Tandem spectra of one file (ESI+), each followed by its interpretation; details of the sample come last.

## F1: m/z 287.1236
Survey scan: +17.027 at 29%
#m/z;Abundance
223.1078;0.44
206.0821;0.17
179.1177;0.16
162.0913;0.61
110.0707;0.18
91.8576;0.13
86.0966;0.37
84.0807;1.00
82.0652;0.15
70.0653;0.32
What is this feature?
Tentative composition C12H19N2O6+. Confidence 0.52. Retention time: 867 s. CE 50.
Peak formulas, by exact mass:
- 223.1078 = C11H15N2O3+ (CH2O2 + H2O lost)
- 179.1177 = C10H15N2O+
- 162.0913 = C10H12NO+
- 86.0966 = C5H12N+
- 84.0807 = C5H10N+
- 82.0652 = C5H8N+
- 70.0653 = C4H8N+

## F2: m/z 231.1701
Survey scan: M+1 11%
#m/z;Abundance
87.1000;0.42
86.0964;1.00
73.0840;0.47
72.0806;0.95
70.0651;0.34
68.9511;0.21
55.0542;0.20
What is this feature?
C11H23N2O3+; most likely C11H22N2O3 as [M+H]+. No structure assigned. Confidence 0.98. Retention time: 867 s. CE 50.
Possible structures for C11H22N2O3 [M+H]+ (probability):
- Valylleucine, CC(C)CC(NC(=O)C(N)C(C)C)C(=O)O 13%
- ValylIsoleucine, CCC(C)C(NC(=O)C(N)C(C)C)C(=O)O 9%
- other 78%
Peak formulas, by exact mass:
- 86.0964 = C5H12N+
- 72.0806 = C4H10N+
- 70.0651 = C4H8N+
- 55.0542 = C4H7+

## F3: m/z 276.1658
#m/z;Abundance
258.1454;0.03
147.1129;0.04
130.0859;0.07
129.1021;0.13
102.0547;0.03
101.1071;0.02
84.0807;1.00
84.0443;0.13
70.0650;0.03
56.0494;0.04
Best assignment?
C10H22N5O4+; most likely C10H21N5O4 as [M+H]+. No structure assigned. This scan alone may not settle the call. Confidence 0.87. The spectrum may be mixed. Retention time: 867 s. CE 50.
Peak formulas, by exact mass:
- 147.1129 = C6H15N2O2+
- 130.0859 = C6H12NO2+
- 129.1021 = C6H13N2O+
- 84.0807 = C5H10N+
- 84.0443 = C4H6NO+
- 56.0494 = C3H6N+

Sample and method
Mass spectrometer: Thermo Orbitrap Exploris 240
Run type: pooled QC
This injection: material: Bacterial cells
Project: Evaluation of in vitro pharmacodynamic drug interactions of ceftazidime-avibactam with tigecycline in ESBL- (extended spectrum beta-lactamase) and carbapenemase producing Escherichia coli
